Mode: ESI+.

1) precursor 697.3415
strong (>30%): 697.3416 [C33H54NaO14+ (precursor)] 695.3597
medium (5-30%): 637.3227 [C33H49O12+ loss of H5NaO2] 635.3415 [C32H52NaO11+ loss of CH2O3] 577.2974 133.0851 [C6H13O3+] 638.3278 639.3339 101.0575 185.1298 455.2729 [C26H40NaO5+] 575.3215 553.5316 395.2521 [C24H36NaO3+] 397.2336 [C23H34NaO4+] 159.1127 694.3729 636.3481
-> Tentative composition C33H54NaO14+. A better scan would help confirm this. Eluted at 6.0 min.

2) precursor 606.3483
strong (>30%): 529.2994 [C27H45O10+ loss of C2H7NO2] 229.1938 [C17H25+] 603.4131 173.1311 [C13H17+] 489.2804 [C28H41O7+] 289.2166 [C19H29O2+] 549.3042 119.0854 [C9H11+] 551.2980 469.2811 [C28H39NO5+•]
medium (5-30%): 604.4116 117.0679 431.2472 [C18H39O11+] 606.3451 [C29H52NO12+ (precursor)] 530.3058 [C27H46O10+•] 145.1031 349.2366 [C21H33O4+] 107.0858 [C8H11+]
-> Tentative composition C29H52NO12+. A better scan would help confirm this. Eluted at 6.0 min.

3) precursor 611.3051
strong (>30%): 611.3040 [C29H48NaO12+ (precursor)] 609.3223 491.2659
medium (5-30%): 551.2832 549.3038 [C28H46NaO9+ loss of CH2O3] 229.1948 [C17H25+] 552.2878 431.2401 [C23H36NaO6+] 489.2814 371.2230 429.2653 [C19H41O10+] 550.3110 87.0418 492.2589
weak (<5%): 135.1147 432.2428 608.3781 107.0842 [C8H11+]
-> Tentative composition C29H48NaO12+. A better scan would help confirm this. Eluted at 5.9 min.

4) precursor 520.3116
strong (>30%): 203.1788 [C15H23+] 443.2609 [C23H39O8+ loss of C2H7NO2]
medium (5-30%): 444.2680 [C23H40O8+•] 147.1172 [C11H15+] 204.1828 184.0746 [C12H10NO+] 383.2410 [C21H35O6+] 465.2458 441.2749 133.1029 119.0871 91.0564 175.1477 [C13H19+] 321.2449 343.2225 95.0848 [C7H11+] 261.2176 463.2695
-> Tentative composition C25H46NO10+. Eluted at 6.1 min.

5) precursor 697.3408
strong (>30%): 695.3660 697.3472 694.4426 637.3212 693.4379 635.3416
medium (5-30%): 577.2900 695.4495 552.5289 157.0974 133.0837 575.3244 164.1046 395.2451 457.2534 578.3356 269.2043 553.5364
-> Precursor loses C2H4O2 to 637.3212. Eluted at 5.9 min.

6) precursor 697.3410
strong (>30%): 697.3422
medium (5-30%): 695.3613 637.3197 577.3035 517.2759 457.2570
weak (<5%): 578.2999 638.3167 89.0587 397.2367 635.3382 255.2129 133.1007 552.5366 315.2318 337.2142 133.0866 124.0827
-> Tentative composition C33H54NaO14+. A better scan would help confirm this. Eluted at 6.1 min.

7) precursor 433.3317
strong (>30%): 433.3314 273.2193 [C19H29O+] 255.2099 [C19H27+] 415.3192 [C27H43O3+ loss of H2O] 274.2214 161.1317 [C12H17+]
medium (5-30%): 295.2281 173.1324 [C13H17+] 217.1961 147.1149 271.2089 253.1923 159.1182 355.2444 256.2110 175.1114 [C12H15O+] 413.2969 125.0974
-> Tentative composition C27H45O4+. Eluted at 6.1 min.
Candidates for C27H44O4 [M+H]+, with the chance of each: CC1COC(C2(O)OC3CC4C5CCC6CC(O)CCC6(C)C5CCC4(C)C3C2C)C1 (19%) | CC1COC2(OC3CC4C5CCC6CC(O)CCC6(C)C5CCC4(C)C3C2C)C1CO (11%) | CC1COC2(OC3CC4C5CCC6CC(O)CCC6(C)C5CCC4(C)C3C2C)C(O)C1 (6%) | Barbourgenin, CC1C2C(CC3C4CCC5CC(O)CCC5(C)C4CCC32C)OC12CCC(CO)CO2 (5%) | not listed (59%)

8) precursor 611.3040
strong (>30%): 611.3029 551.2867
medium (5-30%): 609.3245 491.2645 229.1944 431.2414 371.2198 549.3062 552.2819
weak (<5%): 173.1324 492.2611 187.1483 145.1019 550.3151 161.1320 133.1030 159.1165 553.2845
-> Tentative composition C29H48NaO12+. A better scan would help confirm this. Eluted at 6.0 min.

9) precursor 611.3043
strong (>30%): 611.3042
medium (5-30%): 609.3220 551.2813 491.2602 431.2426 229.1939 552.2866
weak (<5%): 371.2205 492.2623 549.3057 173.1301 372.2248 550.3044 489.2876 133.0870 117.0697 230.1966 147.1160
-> Tentative composition C29H48NaO12+. A better scan would help confirm this. Eluted at 5.9 min.

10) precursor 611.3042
strong (>30%): 611.3028 [C29H48NaO12+ (precursor)]
medium (5-30%): 551.2827 609.3224 491.2605 431.2379 [C23H36NaO6+]
weak (<5%): 552.2872 371.2183 [C21H32NaO4+] 549.3048 492.2627 229.1973 489.2819 230.1960 133.0927 159.1159 [C12H15+] 147.1157 [C11H15+] 173.1338 429.2632 [C26H37O5+] 311.1942
-> Tentative composition C29H48NaO12+. A better scan would help confirm this. Eluted at 6.0 min.

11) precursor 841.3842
strong (>30%): 841.3853 [C39H62NaO18+ (precursor)]
medium (5-30%): 839.4080 781.3624 279.2103 [C21H27+] 721.3400 782.3622 [C37H59NaO16+•] 339.2294
weak (<5%): 779.3920 280.2127 839.5063 760.3871 [C37H60O16+•] 601.3061 [C26H49O15+] 837.4242 481.2575 [C20H42NaO11+] 661.3307 145.1021 181.1025 89.0592 [C4H9O2+]
-> Tentative composition C39H62NaO18+. This ion alone may not settle the call. Eluted at 6.0 min.

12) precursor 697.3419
strong (>30%): 697.3409 [C33H54NaO14+ (precursor)] 695.3640
medium (5-30%): 637.3192 577.2937 [C29H46NaO10+] 517.2747 [C27H42NaO8+] 638.3222 457.2643 [C20H41O11+] 635.3378 [C32H52NaO11+ loss of CH2O3]
weak (<5%): 518.2734 397.2369 636.3363 575.3177 131.0823 255.2095 [C19H27+] 147.1164 [C11H15+] 199.1456 159.1166 [C12H15+] 458.2589
-> Tentative composition C33H54NaO14+. A better scan would help confirm this. Eluted at 6.0 min.

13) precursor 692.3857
strong (>30%): 255.2102 [C19H27+] 637.3182 615.3327 [C31H51O12+ loss of C2H7NO2] 315.2315 [C21H31O2+] 692.3831 [C33H58NO14+ (precursor)] 133.0978 133.0847 [C6H13O3+] 555.3141 [C29H47O10+] 616.3387
medium (5-30%): 89.0596 [C4H9O2+] 517.2754 577.2927 689.4487 552.5349 635.3416 457.2583 171.1165 [C13H15+] 397.2337
-> Tentative composition C33H58NO14+. A better scan would help confirm this. Eluted at 6.1 min.

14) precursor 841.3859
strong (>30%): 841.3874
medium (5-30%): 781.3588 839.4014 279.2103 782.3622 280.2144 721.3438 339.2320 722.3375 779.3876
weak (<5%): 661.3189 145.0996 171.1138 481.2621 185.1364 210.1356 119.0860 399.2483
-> Precursor loses C2H4O2 to 781.3588, C6H12O6 to 661.3189. Low-mass fragments fit 119.0860 C9H11+. Eluted at 6.0 min.

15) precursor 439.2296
strong (>30%): 439.2279 [C21H36NaO8+ (precursor)]
medium (5-30%): 266.2839 437.2475 379.2101 [C21H31O6+ loss of H5NaO2] 177.1626 [C13H21+] 121.0991 319.1882
weak (<5%): 149.1328 [C11H17+] 397.2706 420.2879 285.2956 237.1841 [C15H25O2+] 79.0540 [C6H7+] 380.2101 203.1774 107.0880 319.1506 317.1976
-> Tentative composition C21H36NaO8+. A better scan would help confirm this. Eluted at 5.9 min.

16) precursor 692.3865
strong (>30%): 133.0853 [C6H13O3+] 89.0607 615.3390 255.2085 [C19H27+] 689.4416 315.2324 [C21H31O2+] 637.3252 [C29H51NO14+•] 87.0446 [C4H7O2+] 690.4494 177.1118 [C8H17O4+] 199.1487 692.3828 [C33H58NO14+ (precursor)]
medium (5-30%): 119.0846 [C9H11+] 221.1374 [C10H21O5+] 291.2323 [C19H31O2+] 552.5391 375.2529 [C23H35O4+] 124.0805
-> Tentative composition C33H58NO14+. Eluted at 6.1 min.

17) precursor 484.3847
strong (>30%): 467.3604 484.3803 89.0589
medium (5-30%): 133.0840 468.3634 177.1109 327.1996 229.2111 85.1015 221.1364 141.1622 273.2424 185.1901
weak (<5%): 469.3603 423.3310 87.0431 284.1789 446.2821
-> Tentative composition C24H54NO8+. A better scan would help confirm this. Eluted at 5.9 min.

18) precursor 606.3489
strong (>30%): 603.4090 529.2972 [C27H45O10+ loss of C2H7NO2] 229.1951 [C17H25+] 173.1316 [C13H17+] 604.4209 551.2826 469.2786 [C25H41O8+] 289.2145 [C19H29O2+] 145.1031 549.3045 530.2986 133.1013 [C10H13+] 159.1166 [C12H15+] 409.2596 [C26H35NO3+•]
medium (5-30%): 161.1307 [C12H17+] 349.2365 [C21H33O4+] 147.1159 [C11H15+] 431.2372
-> Tentative composition C29H52NO12+. A better scan would help confirm this. Eluted at 5.9 min.

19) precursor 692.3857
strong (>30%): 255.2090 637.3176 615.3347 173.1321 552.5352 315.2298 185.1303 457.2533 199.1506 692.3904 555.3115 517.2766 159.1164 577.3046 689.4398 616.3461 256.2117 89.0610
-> Tentative composition C33H58NO14+. A better scan would help confirm this. Eluted at 6.1 min.

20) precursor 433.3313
strong (>30%): 433.3280 [C27H45O4+ (precursor)] 255.2085 [C19H27+] 273.2216 [C19H29O+] 271.2050 [C19H27O+] 431.3130
medium (5-30%): 415.3234 256.2124 147.1168 [C11H15+] 274.2254 157.0998 [C12H13+] 161.1298 133.1002 [C10H13+] 413.3025 253.1946 85.0657 357.2798 145.1011 [C11H13+] 159.1160 [C12H15+]
-> Tentative composition C27H45O4+. A better scan would help confirm this. Eluted at 6.1 min.

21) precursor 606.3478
strong (>30%): 229.1940 [C17H25+] 603.4055 529.3012 [C27H45O10+ loss of C2H7NO2] 549.3027 469.2763 [C25H41O8+] 604.4128 133.1013 [C10H13+] 530.3091 [C27H46O10+•] 173.1307 [C13H17+] 159.1160 [C12H15+] 147.1164 [C11H15+] 491.2623 [C27H39O8+] 551.2745 289.2137 [C19H29O2+]
medium (5-30%): 145.1016 [C11H13+] 349.2327 89.0602 [C4H9O2+] 187.1469 [C14H19+]
-> Tentative composition C29H52NO12+. A better scan would help confirm this. Eluted at 6.0 min.

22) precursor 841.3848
strong (>30%): 841.3834 [C39H62NaO18+ (precursor)] 781.3632 839.4125
medium (5-30%): 721.3436 [C37H53O14+] 279.2098 [C21H27+] 782.3610 [C37H59NaO16+•] 601.3000 779.3870 183.1138 541.2770 661.3295 837.5057 780.3809
weak (<5%): 481.2712 169.1013 [C13H13+] 502.2949 599.3151 [C32H48NaO9+] 155.0826
-> Tentative composition C39H62NaO18+. This ion alone may not settle the call. Eluted at 6.0 min.

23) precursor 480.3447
strong (>30%): 480.3441 [C24H51NO6P+ (precursor)]
medium (5-30%): 184.0725 [C5H15NO4P+] 104.1058 [C5H14NO+] 181.0243 [C5H10O5P+] 124.9988 [C2H6O4P+] 339.2855 [C21H39O3+] 240.1034
weak (<5%): 86.0957 [C5H12N+] 419.2412 425.3397 [C22H50O5P+ loss of C2HNO] 451.2068 131.0688 [C6H11O3+] 393.0985 450.1546 462.3075 182.0321 449.1591 463.3142 [C24H48O6P+ loss of NH3]
-> Likely formula C24H50NO6P ([M+H]+, ion C24H51NO6P+). Class: Glycerophospholipids. Eluted at 6.0 min.

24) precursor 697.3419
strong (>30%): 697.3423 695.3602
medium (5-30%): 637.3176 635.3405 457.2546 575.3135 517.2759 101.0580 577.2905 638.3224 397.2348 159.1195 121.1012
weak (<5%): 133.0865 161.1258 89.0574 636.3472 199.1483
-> Tentative composition C33H54NaO14+. A better scan would help confirm this. Eluted at 6.0 min.

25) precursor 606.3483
strong (>30%): 603.4059 529.3011 [C27H45O10+ loss of C2H7NO2] 229.1943 [C17H25+] 527.3229 349.2368 [C21H33O4+] 159.1143 604.4033 606.3450 [C29H52NO12+ (precursor)] 289.2155 [C19H29O2+]
medium (5-30%): 161.1317 [C12H17+] 147.1159 [C11H15+] 95.0854 [C7H11+] 469.2787 [C25H41O8+] 549.2980 551.2795 431.2375 489.2802 [C28H41O7+] 145.1000 [C11H13+]
-> Tentative composition C29H52NO12+. A better scan would help confirm this. Eluted at 5.9 min.

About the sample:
Sample origin: Homo sapiens
Mass spectrometer: maXis impact HD
Study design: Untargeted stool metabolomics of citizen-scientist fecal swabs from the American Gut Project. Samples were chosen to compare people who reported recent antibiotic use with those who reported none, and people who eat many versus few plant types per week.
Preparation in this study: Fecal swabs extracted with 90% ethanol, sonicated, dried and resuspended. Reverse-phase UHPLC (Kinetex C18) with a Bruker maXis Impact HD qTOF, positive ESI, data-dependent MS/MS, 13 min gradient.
Extract: 90% ethanol-water
Material: stool (fecal swab)
Method: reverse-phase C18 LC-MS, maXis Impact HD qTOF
Dataset: American Gut Phase 1 - Metabolomics
